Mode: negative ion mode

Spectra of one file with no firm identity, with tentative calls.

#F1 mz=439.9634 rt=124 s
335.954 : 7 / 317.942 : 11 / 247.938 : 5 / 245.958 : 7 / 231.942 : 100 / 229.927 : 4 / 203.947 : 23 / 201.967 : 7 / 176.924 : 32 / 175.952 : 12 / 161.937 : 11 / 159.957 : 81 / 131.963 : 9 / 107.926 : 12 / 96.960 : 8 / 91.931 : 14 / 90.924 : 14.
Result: Reads as inorganic or metal-containing ion. Confidence 0.65.

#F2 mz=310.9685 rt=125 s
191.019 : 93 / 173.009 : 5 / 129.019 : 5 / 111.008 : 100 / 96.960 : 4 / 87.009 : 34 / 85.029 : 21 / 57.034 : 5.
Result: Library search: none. No confident formula. Fragments with one fitting formula: 87.009 C3H3O3-, 85.029 C4H5O2-, 57.034 C3H5O-.

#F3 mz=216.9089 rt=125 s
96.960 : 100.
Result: Reads as inorganic or metal-containing ion. Confidence 0.80.

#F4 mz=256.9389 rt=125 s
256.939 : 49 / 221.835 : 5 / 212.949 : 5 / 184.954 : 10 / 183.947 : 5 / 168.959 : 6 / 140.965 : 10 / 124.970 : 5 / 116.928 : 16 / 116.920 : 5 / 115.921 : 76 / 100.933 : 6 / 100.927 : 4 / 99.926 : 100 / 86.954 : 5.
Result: Reads as inorganic or metal-containing ion. Confidence 0.65.

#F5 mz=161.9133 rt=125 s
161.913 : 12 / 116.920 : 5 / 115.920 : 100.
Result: Reads as inorganic or metal-containing ion. Confidence 0.80.

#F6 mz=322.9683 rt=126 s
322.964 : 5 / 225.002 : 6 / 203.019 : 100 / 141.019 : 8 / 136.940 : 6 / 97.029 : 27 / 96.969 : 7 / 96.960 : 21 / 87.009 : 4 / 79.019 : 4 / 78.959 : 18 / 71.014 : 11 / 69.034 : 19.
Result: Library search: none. No confident formula. Fragments with one fitting formula: 97.029 C5H5O2-, 71.014 C3H3O2-, 69.034 C4H5O-.

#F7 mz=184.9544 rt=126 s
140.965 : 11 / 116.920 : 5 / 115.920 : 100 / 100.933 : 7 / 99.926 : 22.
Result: Reads as inorganic or metal-containing ion. Confidence 0.80.

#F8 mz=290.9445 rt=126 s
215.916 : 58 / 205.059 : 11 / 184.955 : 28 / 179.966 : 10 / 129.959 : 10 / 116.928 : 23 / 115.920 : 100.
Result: Reads as inorganic or metal-containing ion. Confidence 0.65.
